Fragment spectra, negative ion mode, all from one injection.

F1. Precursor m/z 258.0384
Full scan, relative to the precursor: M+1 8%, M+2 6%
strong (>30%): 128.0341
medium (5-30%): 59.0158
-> Tentative formulas, best first: C6H13NO8P- 0.62. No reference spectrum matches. It comes off at 286 s.

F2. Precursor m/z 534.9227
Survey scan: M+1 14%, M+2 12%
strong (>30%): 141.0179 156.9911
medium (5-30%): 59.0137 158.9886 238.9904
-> Reads as salt cluster ion (C9H10O16Na7-). It comes off at 291 s.

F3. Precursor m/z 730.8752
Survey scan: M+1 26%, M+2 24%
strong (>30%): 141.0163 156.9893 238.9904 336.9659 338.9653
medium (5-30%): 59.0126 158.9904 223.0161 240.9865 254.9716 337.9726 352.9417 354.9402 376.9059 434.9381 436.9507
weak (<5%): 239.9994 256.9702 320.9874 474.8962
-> Reads as salt cluster ion (C11H16O22PNa7K-). It comes off at 291 s.

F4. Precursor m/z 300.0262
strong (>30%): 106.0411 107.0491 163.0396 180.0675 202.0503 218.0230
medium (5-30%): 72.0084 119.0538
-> Losses from the precursor: H3PO4 to 202.0503. Low-mass fragments fit 72.0084 C2H2NO2-. Tentative formulas, best first: C11H11NO7P- 0.12. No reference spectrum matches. It comes off at 292 s.

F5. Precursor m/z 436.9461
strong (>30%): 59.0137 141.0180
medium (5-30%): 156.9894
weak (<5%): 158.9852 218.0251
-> Reads as salt cluster ion (C9H11O10F3NaK2-). It comes off at 292 s.

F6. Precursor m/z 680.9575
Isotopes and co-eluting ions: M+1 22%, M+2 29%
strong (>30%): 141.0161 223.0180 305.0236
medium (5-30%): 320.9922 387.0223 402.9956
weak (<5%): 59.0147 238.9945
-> Reads as salt cluster ion (C14H24O18PNa4K2-). It comes off at 294 s.

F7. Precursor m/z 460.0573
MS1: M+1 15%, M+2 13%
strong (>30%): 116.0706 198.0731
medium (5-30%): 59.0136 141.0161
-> Low-mass fragments fit 116.0706 C5H10NO2-, 59.0136 C2H3O2-. Formula: undetermined. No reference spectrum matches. It comes off at 294 s.

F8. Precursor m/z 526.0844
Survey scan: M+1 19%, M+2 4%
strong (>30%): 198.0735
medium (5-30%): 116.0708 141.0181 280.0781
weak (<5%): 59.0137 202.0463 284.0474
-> Low-mass fragments fit 116.0708 C5H10NO2-. Formula: undetermined. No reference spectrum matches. It comes off at 296 s.

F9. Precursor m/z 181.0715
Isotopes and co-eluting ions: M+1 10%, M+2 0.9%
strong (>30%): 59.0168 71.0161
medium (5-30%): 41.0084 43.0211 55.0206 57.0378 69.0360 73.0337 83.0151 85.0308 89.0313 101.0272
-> C6H13O6-; most likely C6H14O6 as [M-H]-. No structure assigned. Much of the strong signal is not assigned to this ion. It comes off at 297 s.

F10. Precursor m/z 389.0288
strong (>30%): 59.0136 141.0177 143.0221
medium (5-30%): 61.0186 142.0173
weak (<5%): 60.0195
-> Low-mass fragments fit 59.0136 C2H3O2-. Tentative formulas, best first: C16H10ClN4O6- 0.08. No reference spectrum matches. It comes off at 299 s.

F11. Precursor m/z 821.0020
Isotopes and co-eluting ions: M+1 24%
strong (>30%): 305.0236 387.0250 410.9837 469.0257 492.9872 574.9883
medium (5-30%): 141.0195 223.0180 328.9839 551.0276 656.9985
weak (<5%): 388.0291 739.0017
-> Reads as salt cluster ion (C16H26N2O23Na9-). A better scan would help confirm this. It comes off at 301 s.

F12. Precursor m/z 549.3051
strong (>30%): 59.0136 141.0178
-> Tentative composition C30H45O9-. Much of the strong signal is not assigned to this ion. It comes off at 301 s.

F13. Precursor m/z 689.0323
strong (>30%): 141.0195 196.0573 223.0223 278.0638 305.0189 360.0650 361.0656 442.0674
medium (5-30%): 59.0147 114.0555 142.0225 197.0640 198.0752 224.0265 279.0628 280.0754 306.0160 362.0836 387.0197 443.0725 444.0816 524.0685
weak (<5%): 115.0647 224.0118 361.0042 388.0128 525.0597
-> Low-mass fragments fit 114.0555 C5H8NO2-, 59.0147 C2H3O2-. Formula: undetermined. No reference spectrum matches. The spectrum may be mixed. It comes off at 304 s.

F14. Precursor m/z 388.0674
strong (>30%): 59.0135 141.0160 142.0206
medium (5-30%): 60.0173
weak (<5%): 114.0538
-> Low-mass fragments fit 59.0135 C2H3O2-. Tentative formulas, best first: C16H14ClF3N3O3- 0.45. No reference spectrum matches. It comes off at 305 s.

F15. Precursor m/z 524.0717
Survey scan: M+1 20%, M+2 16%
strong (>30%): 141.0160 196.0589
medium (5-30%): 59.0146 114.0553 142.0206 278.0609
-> Low-mass fragments fit 114.0553 C5H8NO2-, 59.0146 C2H3O2-. Formula: undetermined. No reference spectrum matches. It comes off at 305 s.

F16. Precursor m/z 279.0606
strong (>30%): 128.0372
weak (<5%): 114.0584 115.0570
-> Tentative composition C10H12N2NaO6-. Another ion of the same compound would help confirm this. It comes off at 310 s.

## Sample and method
Source: Homo sapiens
MS platform: ABI Sciex 6600 TripleTOF
Strain: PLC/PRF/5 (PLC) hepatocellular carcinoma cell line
Genotype: circLARP2 knockout
Material: Cultured cells
Run details: chromatography: HILIC; ACQUITY UPLC BEH Amide (100 x 2.1mm,1.7um)
Project: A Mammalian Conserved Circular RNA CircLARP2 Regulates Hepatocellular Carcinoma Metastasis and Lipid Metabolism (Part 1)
